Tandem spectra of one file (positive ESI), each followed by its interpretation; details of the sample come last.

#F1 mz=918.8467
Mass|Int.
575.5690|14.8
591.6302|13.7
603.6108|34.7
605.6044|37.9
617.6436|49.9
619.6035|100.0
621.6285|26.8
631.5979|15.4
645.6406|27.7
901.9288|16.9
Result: Best ion formula, uncertain: C58H112NO6+. Class: Glycerolipids. It comes off at 1728 s.
Assigned peaks: 619.6035 C41H79O3+

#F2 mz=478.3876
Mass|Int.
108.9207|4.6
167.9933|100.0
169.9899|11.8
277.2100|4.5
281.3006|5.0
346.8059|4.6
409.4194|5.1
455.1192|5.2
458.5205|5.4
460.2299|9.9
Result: Best ion formula, uncertain: C29H52NO4+. A better scan would help confirm this. Some main peaks are unassigned, so the spectrum may be mixed. It comes off at 1760 s.

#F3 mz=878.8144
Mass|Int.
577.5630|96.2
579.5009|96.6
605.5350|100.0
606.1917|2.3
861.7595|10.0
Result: Best ion formula, uncertain: C55H108NO6+. It comes off at 1718 s.

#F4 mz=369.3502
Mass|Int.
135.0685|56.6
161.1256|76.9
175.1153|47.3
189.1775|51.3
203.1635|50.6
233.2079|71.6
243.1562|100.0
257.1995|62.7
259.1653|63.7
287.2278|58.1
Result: The ion is C27H45+. A better scan would help confirm this. Some main peaks are unassigned, so the spectrum may be mixed. It comes off at 1752 s.

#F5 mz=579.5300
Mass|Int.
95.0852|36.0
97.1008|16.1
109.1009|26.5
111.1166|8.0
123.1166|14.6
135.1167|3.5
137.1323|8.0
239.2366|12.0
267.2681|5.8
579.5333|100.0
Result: Best ion formula, uncertain: C37H71O4+. It comes off at 1712 s.
Assigned peaks: 579.5333 precursor | 267.2681 C18H35O+ | 239.2366 C16H31O+ | 137.1323 C10H17+ | 135.1167 C10H15+ | 123.1166 C9H15+ | 111.1166 C8H15+ | 109.1009 C8H13+ | 97.1008 C7H13+ | 95.0852 C7H11+

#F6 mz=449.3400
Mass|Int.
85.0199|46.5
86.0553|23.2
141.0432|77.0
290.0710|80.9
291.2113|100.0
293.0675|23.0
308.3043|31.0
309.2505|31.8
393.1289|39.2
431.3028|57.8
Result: Best ion formula, uncertain: C31H45O2+. Some main peaks are unassigned, so the spectrum may be mixed. It comes off at 1781 s.

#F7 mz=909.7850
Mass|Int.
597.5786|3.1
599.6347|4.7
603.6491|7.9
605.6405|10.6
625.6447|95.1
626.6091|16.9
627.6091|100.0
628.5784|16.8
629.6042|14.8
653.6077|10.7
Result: The ion is C57H106NaO6+. A better scan would help confirm this. It comes off at 1720 s.

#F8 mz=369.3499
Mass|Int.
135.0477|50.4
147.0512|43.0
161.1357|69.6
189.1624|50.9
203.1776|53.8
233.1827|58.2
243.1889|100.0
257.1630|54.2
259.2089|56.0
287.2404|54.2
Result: The ion is C27H45+. A better scan would help confirm this. Some main peaks are unassigned, so the spectrum may be mixed. It comes off at 1714 s.

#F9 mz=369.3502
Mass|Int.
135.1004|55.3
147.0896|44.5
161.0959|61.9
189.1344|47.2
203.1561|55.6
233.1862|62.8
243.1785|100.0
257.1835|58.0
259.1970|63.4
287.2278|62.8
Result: Best ion formula, uncertain: C27H45+. A better scan would help confirm this. Some main peaks are unassigned, so the spectrum may be mixed. It comes off at 1762 s.

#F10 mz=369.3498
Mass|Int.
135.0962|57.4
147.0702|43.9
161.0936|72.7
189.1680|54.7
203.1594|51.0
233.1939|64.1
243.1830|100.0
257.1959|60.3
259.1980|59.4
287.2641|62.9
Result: The ion is C27H45+. A better scan would help confirm this. Some main peaks are unassigned, so the spectrum may be mixed. It comes off at 1706 s.

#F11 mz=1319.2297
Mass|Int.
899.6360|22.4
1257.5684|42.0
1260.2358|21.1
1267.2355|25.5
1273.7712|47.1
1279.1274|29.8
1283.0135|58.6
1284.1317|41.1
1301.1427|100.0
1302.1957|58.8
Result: The ion is C90H160NO4+. Another ion of the same compound would help confirm this. It comes off at 1734 s.

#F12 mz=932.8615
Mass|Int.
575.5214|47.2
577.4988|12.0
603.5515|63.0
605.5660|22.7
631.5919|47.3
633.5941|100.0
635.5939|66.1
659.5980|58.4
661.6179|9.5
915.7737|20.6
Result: The ion is C59H114NO6+. It comes off at 1745 s.

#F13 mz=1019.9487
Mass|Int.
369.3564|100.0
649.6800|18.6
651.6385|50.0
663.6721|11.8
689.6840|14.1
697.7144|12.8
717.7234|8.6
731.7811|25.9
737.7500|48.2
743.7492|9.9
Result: Best ion formula, uncertain: C72H123O2+. A better scan would help confirm this. Some main peaks are unassigned, so the spectrum may be mixed. It comes off at 1735 s.

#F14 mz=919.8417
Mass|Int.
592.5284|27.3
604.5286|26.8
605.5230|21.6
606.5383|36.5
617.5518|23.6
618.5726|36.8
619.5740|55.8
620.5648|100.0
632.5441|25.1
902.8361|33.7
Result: Best ion formula, uncertain: C57H111N2O6+. It comes off at 1721 s.
Assigned peaks: 902.8361 C57H110N2O5+• | 619.5740 C39H75N2O3+ | 617.5518 C40H73O4+ | 605.5230 C37H69N2O4+ | 604.5286 C38H70NO4+ | 592.5284 C37H70NO4+

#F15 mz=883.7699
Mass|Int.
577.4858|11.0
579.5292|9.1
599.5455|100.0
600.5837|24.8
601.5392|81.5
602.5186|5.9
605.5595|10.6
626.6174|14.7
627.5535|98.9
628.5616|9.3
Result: The ion is C55H104NaO6+. Class: Glycerolipids. A better scan would help confirm this. It comes off at 1724 s.
Assigned peaks: 627.5535 C38H75O6+ | 605.5595 C41H74NaO+ | 601.5392 C36H73O6+ | 600.5837 C41H76O2+• | 579.5292 C35H72NaO4+

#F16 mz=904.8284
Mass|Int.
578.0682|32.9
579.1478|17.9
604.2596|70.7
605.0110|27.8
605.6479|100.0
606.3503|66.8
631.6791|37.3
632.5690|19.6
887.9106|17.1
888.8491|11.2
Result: Best ion formula, uncertain: C57H110NO6+. Some main peaks are unassigned, so the spectrum may be mixed. It comes off at 1706 s.

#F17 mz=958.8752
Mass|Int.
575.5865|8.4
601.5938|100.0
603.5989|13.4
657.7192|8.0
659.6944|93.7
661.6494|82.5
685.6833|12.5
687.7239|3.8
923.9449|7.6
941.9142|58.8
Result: Best ion formula, uncertain: C61H116NO6+. A better scan would help confirm this. It comes off at 1741 s.
Assigned peaks: 685.6833 C47H89O2+ | 661.6494 C44H85O3+

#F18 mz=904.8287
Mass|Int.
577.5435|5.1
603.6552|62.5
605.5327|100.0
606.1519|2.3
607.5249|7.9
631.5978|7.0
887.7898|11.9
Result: Best ion formula, uncertain: C57H110NO6+. A better scan would help confirm this. It comes off at 1714 s.

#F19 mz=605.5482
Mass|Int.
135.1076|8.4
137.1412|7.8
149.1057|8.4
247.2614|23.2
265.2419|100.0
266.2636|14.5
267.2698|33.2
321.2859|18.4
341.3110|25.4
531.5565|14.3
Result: Best ion formula, uncertain: C39H73O4+. It comes off at 1710 s.

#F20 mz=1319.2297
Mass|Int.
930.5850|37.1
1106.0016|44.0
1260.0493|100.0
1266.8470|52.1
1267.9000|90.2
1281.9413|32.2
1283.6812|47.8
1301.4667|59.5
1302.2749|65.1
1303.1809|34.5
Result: The ion is C90H160NO4+. Another ion of the same compound would help confirm this. Some main peaks are unassigned, so the spectrum may be mixed. It comes off at 1734 s.

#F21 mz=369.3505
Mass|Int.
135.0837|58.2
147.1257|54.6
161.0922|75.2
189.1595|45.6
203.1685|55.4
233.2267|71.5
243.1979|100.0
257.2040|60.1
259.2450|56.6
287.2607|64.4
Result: Best ion formula, uncertain: C27H45+. A better scan would help confirm this. Some main peaks are unassigned, so the spectrum may be mixed. It comes off at 1723 s.

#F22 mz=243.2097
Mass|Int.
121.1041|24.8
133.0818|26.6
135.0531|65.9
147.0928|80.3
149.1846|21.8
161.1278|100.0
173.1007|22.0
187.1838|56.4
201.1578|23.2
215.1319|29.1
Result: The ion is C18H27+. A better scan would help confirm this. Some main peaks are unassigned, so the spectrum may be mixed. It comes off at 1704 s.

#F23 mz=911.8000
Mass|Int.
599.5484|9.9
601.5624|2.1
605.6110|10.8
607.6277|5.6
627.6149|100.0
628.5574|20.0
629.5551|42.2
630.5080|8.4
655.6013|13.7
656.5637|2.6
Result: The ion is C57H108NaO6+. A better scan would help confirm this. It comes off at 1740 s.

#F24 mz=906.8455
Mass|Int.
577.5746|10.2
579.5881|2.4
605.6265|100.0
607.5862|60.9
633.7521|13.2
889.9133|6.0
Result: Best ion formula, uncertain: C57H112NO6+. A better scan would help confirm this. It comes off at 1747 s.

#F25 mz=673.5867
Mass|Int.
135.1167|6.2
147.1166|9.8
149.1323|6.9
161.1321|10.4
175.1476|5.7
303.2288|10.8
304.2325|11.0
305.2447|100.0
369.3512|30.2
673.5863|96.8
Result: A weak lead: CE 18:1, C45H78O2, [M+Na]+. It comes off at 1749 s.
Assigned peaks: 673.5863 precursor | 369.3512 C27H45+ | 305.2447 C18H34NaO2+ | 303.2288 C18H32NaO2+ | 175.1476 C13H19+ | 161.1321 C12H17+ | 149.1323 C11H17+ | 147.1166 C11H15+ | 135.1167 C10H15+

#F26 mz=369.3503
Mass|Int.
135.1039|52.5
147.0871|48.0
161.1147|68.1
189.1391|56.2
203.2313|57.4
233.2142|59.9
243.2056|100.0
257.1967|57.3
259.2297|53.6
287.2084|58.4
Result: Best ion formula, uncertain: C27H45+. A better scan would help confirm this. Some main peaks are unassigned, so the spectrum may be mixed. It comes off at 1780 s.

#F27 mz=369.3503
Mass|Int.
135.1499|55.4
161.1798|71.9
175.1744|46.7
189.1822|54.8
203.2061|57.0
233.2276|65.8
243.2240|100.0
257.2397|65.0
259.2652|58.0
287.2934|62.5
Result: Best ion formula, uncertain: C27H45+. A better scan would help confirm this. Some main peaks are unassigned, so the spectrum may be mixed. It comes off at 1772 s.

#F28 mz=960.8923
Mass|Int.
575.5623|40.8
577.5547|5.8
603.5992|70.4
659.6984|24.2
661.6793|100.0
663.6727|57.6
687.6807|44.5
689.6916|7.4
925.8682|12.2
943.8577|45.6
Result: The ion is C61H118NO6+. A better scan would help confirm this. It comes off at 1772 s.

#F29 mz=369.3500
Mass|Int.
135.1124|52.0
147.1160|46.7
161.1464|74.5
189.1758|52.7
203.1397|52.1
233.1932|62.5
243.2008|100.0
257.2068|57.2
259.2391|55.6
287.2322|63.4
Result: Best ion formula, uncertain: C27H45+. A better scan would help confirm this. Some main peaks are unassigned, so the spectrum may be mixed. It comes off at 1733 s.

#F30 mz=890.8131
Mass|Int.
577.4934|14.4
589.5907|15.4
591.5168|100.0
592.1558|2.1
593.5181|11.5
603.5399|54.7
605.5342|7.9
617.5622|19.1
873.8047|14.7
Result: The ion is C56H108NO6+. It comes off at 1702 s.

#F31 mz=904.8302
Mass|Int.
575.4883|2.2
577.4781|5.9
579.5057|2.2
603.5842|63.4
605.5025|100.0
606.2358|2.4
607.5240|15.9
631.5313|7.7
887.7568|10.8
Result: Best ion formula, uncertain: C57H110NO6+. It comes off at 1723 s.
Assigned peaks: 605.5025 C37H67NO5+•

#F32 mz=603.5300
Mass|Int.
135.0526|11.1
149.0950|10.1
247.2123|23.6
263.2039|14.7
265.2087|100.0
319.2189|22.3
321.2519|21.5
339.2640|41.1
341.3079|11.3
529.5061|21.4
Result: The ion is C39H71O4+. A better scan would help confirm this. It comes off at 1717 s.

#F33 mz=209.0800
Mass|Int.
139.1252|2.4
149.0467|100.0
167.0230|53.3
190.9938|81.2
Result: Best ion formula, uncertain: C11H13O4+. Some main peaks are unassigned, so the spectrum may be mixed. It comes off at 1748 s.

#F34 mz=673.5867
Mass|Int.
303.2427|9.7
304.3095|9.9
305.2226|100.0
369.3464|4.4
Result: Likely formula C45H78O2 ([M+Na]+, ion C45H78NaO2+). Class: Steroids and steroid derivatives. A better scan would help confirm this. It comes off at 1749 s.

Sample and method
Mass spectrometer: LTQ Velos ETD
Study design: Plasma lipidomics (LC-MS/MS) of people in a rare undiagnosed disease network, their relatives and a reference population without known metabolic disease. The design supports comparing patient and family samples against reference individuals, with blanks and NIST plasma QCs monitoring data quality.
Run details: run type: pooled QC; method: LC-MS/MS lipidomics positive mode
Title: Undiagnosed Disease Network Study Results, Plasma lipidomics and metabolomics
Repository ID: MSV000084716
